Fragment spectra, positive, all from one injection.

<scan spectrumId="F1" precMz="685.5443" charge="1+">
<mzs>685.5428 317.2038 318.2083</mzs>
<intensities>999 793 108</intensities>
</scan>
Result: C45H74NaO3+; most likely C45H74O3 as [M+Na]+. No structure assigned. (p = 0.80). Retention 1114 s. CE 20.
Assigned peaks: 685.5428 precursor; 317.2038 C18H30NaO3+

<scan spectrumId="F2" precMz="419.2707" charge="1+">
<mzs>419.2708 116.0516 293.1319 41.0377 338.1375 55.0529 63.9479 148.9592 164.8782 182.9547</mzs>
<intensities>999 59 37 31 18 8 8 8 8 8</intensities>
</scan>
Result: Small ions: 55.0529 C4H7+, 41.0377 C3H5+. Formula: undetermined. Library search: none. Retention 1114 s. CE 20.

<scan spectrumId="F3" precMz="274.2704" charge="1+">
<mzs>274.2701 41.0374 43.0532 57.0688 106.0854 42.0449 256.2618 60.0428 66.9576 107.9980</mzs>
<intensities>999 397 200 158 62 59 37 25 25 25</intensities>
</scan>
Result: Tentatively Palmitic acid, CCCCCCCCCCCCCCCC(=O)O or a related isomer (C16H32O2, [M+NH4]+). This scan alone may not settle the call. (p = 0.60). Retention 1114 s. CE 20.
Structure candidates for C16H32O2 [M+NH4]+, most likely first: Palmitic acid, CCCCCCCCCCCCCCCC(=O)O, p=0.27; other, p=0.73
Assigned peaks: 274.2701 precursor; 256.2618 C16H34NO+ loss of H2O; 57.0688 C4H9+; 43.0532 C3H7+; 41.0374 C3H5+

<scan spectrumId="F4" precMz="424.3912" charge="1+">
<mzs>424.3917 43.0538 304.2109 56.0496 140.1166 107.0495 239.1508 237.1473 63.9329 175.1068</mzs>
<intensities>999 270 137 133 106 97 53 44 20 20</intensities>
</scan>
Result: Small ions: 56.0496 C3H6N+, 43.0538 C3H7+. Formula: undetermined. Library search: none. Retention 1115 s. CE 20.

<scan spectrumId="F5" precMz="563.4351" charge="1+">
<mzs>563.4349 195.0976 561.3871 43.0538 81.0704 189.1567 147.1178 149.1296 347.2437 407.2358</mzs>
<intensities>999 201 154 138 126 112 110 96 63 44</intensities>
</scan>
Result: Small ions: 81.0704 C6H9+, 43.0538 C3H7+. Formula: undetermined. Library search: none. Retention 1115 s. CE 20.

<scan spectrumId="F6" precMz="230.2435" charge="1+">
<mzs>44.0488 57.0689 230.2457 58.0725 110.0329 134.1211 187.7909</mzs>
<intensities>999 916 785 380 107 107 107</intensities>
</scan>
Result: Ion formula C14H32NO+; adduct and structure open. This scan alone may not settle the call. (p = 0.97). Retention 1115 s. CE 20.
Assigned peaks: 230.2457 precursor; 57.0689 C4H9+; 44.0488 C2H6N+

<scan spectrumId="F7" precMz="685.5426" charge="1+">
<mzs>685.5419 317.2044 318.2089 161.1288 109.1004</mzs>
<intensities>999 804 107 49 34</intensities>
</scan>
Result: C45H74NaO3+; most likely C45H74O3 as [M+Na]+. No structure assigned. (p = 0.78). Retention 1115 s. CE 20.
Assigned peaks: 685.5419 precursor; 317.2044 C18H30NaO3+; 109.1004 C8H13+

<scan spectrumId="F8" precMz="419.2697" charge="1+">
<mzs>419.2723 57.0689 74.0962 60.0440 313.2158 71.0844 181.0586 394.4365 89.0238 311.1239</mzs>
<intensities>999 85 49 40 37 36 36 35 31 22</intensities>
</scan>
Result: Small ions: 74.0962 C4H12N+, 71.0844 C5H11+, 60.0440 C2H6NO+, 57.0689 C4H9+. Formula: undetermined. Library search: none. Retention 1115 s. CE 20.

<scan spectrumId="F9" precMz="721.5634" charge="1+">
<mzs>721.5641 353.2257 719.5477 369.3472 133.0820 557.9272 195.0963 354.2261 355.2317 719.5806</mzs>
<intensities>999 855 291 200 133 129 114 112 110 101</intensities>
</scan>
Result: Formula: undetermined. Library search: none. Retention 1115 s. CE 20.

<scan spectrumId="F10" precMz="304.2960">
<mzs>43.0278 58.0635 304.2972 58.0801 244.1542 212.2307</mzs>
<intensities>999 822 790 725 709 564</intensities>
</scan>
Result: Tentative composition C21H38N+. Much of the strong signal is not assigned to this ion. Retention 1115 s. CE 20.

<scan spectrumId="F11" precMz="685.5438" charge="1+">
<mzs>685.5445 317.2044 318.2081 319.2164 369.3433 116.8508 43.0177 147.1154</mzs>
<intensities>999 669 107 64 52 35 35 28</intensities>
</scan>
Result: C45H74NaO3+; most likely C45H74O3 as [M+Na]+. No structure assigned. (p = 0.78). Retention 1115 s. CE 20.
Assigned peaks: 685.5445 precursor; 317.2044 C18H30NaO3+; 43.0177 C2H3O+

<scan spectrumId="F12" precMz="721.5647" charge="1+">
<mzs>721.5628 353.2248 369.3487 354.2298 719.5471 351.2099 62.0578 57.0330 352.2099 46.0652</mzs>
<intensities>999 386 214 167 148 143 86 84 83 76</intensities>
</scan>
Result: Small ions: 62.0578 C2H8NO+, 57.0330 C3H5O+, 46.0652 C2H8N+. Formula: undetermined. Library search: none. Retention 1116 s. CE 20.

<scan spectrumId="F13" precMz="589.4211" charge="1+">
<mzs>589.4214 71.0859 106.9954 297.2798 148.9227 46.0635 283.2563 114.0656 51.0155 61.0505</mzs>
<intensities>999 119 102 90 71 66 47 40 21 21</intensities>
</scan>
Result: Small ions: 71.0859 C5H11+, 46.0635 C2H8N+. Formula: undetermined. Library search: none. Retention 1116 s. CE 20.

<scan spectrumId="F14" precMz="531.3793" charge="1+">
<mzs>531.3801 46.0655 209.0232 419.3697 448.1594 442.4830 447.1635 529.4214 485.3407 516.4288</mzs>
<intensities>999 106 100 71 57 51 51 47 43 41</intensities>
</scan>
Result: Mass differences fit C2H6O to 485.3407. Small ions: 46.0655 C2H8N+. Formula: undetermined. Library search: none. Retention 1117 s. CE 20.

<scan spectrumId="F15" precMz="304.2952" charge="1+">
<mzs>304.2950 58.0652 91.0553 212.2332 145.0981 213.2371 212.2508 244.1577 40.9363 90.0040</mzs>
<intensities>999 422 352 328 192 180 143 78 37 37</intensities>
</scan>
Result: Ion formula C21H38N+; adduct and structure open. This scan alone may not settle the call. (p = 0.93). Retention 1117 s. CE 20.
Assigned peaks: 304.2950 precursor; 91.0553 C7H7+; 58.0652 C3H8N+

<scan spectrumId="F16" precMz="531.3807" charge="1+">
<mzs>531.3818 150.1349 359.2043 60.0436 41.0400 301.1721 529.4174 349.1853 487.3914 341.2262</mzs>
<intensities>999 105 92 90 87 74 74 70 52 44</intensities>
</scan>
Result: Mass differences fit CO2 to 487.3914. Small ions: 60.0436 C2H6NO+, 41.0400 C3H5+. Formula: undetermined. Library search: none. Retention 1117 s. CE 20.

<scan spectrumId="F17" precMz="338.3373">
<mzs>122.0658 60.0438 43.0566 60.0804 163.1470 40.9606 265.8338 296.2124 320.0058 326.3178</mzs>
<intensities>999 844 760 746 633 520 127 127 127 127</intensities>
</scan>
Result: Tentative composition C22H44NO+. This scan alone may not settle the call. Much of the strong signal is not assigned to this ion. Retention 1117 s. CE 20.

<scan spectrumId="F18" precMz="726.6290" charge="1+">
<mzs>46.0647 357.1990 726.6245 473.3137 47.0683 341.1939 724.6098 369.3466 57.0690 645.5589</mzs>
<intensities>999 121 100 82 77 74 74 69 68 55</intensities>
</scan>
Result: Small ions: 57.0690 C4H9+, 46.0647 C2H8N+. Formula: undetermined. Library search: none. Retention 1117 s. CE 20.

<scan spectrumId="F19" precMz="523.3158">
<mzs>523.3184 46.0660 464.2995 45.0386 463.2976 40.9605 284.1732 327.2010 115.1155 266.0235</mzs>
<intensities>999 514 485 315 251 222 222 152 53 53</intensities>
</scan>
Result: Mass differences fit C2H4O2 to 463.2976. Small ions: 46.0660 C2H8N+. Formula: undetermined. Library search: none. Retention 1117 s. CE 20.

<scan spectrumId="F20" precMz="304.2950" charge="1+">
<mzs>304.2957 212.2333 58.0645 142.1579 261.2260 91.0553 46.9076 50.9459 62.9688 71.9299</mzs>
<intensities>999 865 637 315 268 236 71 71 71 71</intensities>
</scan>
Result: Tentative composition C21H38N+. (p = 0.65). Retention 1118 s. CE 20.
Assigned peaks: 304.2957 precursor; 142.1579 C9H20N+; 91.0553 C7H7+; 58.0645 C3H8N+

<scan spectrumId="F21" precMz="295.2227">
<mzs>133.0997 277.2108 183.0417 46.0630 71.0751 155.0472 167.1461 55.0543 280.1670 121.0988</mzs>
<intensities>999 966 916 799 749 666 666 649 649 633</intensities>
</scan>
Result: Tentative composition C18H31O3+. This spectrum alone may not be enough to confirm it. Much of the strong signal is not assigned to this ion. Retention 1118 s. CE 20.

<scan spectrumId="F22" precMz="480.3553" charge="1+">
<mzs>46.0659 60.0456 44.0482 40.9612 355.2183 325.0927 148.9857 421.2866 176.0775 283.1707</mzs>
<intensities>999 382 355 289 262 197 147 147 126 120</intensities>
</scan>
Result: Mass differences fit C3H9N to 421.2866. Small ions: 60.0456 C2H6NO+, 46.0659 C2H8N+, 44.0482 C2H6N+. Formula: undetermined. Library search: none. Retention 1118 s. CE 20.

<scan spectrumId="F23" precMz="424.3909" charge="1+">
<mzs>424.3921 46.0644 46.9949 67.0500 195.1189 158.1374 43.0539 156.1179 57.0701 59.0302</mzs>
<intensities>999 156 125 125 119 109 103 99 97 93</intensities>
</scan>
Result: Small ions: 158.1374 C6H16N5+, 57.0701 C4H9+, 46.0644 C2H8N+, 43.0539 C3H7+. Formula: undetermined. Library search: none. Retention 1118 s. CE 20.

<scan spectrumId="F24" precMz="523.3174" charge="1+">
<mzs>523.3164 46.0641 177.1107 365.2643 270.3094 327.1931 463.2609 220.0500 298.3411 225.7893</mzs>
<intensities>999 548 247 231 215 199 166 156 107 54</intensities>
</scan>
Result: Small ions: 46.0641 C2H8N+. Tentative formulas, best first: C28H47N2O5S+ (55% of fragment height). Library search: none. Retention 1118 s. CE 20.

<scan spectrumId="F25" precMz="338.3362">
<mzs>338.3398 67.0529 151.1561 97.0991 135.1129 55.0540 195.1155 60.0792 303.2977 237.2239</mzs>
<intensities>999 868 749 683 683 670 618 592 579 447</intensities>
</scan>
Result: Ion formula C22H44NO+; adduct and structure open. This scan alone may not settle the call. Retention 1118 s. CE 20.

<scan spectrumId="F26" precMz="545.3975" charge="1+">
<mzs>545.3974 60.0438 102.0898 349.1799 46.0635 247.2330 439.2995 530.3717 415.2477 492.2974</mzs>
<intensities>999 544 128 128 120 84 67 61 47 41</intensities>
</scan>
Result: Tentative composition C28H58NaO8+. Another ion of the same compound would help confirm this. Retention 1119 s. CE 20.

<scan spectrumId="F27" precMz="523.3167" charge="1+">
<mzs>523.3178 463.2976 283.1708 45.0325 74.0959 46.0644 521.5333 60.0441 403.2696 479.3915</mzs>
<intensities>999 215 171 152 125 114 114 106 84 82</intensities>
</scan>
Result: Mass differences fit C2H4O2 to 463.2976. Small ions: 74.0959 C4H12N+, 60.0441 C2H6NO+, 46.0644 C2H8N+, 45.0325 C2H5O+. Formula: undetermined. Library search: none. Retention 1119 s. CE 20.

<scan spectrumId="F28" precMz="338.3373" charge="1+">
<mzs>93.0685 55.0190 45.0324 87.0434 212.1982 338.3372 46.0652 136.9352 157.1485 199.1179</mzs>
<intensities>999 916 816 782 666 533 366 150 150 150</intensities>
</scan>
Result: Tentative composition C22H44NO+. This scan alone may not settle the call. (p = 0.85). Retention 1119 s. CE 20.
Assigned peaks: 338.3372 precursor; 212.1982 C13H26NO+; 93.0685 C7H9+; 55.0190 C3H3O+; 46.0652 C2H8N+; 45.0324 C2H5O+

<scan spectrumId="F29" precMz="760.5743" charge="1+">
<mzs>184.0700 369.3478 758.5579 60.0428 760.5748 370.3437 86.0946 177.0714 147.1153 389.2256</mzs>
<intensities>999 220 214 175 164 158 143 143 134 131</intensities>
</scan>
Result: C42H83NO8P+; most likely C42H82NO8P as [M+H]+. No structure assigned. (p = 0.75). Retention 1119 s. CE 20.
Assigned peaks: 760.5748 precursor; 370.3437 C26H44N+; 369.3478 C27H45+; 147.1153 C11H15+; 86.0946 C5H12N+; 60.0428 C2H6NO+

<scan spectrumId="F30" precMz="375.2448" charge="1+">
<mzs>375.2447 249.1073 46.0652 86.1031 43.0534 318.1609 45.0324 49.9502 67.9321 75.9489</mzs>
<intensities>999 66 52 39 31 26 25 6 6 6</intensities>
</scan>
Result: Small ions: 46.0652 C2H8N+, 45.0324 C2H5O+, 43.0534 C3H7+. Formula: undetermined. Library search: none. Retention 1119 s. CE 20.

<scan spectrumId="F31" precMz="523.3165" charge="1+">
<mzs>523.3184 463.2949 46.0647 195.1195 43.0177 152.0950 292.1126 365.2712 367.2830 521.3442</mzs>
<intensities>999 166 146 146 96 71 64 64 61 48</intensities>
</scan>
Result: Mass differences fit C2H4O2 to 463.2949. Small ions: 46.0647 C2H8N+, 43.0177 C2H3O+. Tentative formulas, best first: C28H47N2O5S+ (81% of fragment height). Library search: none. Retention 1119 s. CE 20.

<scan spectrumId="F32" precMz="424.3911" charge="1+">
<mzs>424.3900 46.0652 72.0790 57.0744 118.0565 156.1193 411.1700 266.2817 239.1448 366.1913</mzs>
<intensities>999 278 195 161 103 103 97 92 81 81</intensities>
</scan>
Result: Small ions: 72.0790 C4H10N+, 46.0652 C2H8N+. Formula: undetermined. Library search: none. Retention 1119 s. CE 20.

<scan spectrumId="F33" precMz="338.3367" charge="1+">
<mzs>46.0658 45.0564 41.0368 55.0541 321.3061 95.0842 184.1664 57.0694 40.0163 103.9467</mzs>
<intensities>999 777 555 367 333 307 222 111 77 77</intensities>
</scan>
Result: Tentative composition C22H44NO+. This scan alone may not settle the call. (p = 0.86). Retention 1120 s. CE 20.
Assigned peaks: 95.0842 C7H11+; 57.0694 C4H9+; 55.0541 C4H7+; 46.0658 C2H8N+; 41.0368 C3H5+; 40.0163 C2H2N+

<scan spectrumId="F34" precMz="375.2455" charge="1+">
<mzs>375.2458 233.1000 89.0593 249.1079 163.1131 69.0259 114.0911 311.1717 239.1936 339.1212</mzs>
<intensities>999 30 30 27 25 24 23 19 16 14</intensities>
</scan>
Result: Small ions: 89.0593 C4H9O2+. Possible markers: 89.0593 (polyethylene glycol unit). Tentative formulas, best first: C18H35N2O6+ (47% of fragment height). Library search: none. Retention 1120 s. CE 20.

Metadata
Sample origin: Homo sapiens
Acquired on: Bruker TIMS tof MS
Extract: FASP filtrate
Material: urine
Sample: sample source: Urine; factor: Metabolite peak Area
Dataset: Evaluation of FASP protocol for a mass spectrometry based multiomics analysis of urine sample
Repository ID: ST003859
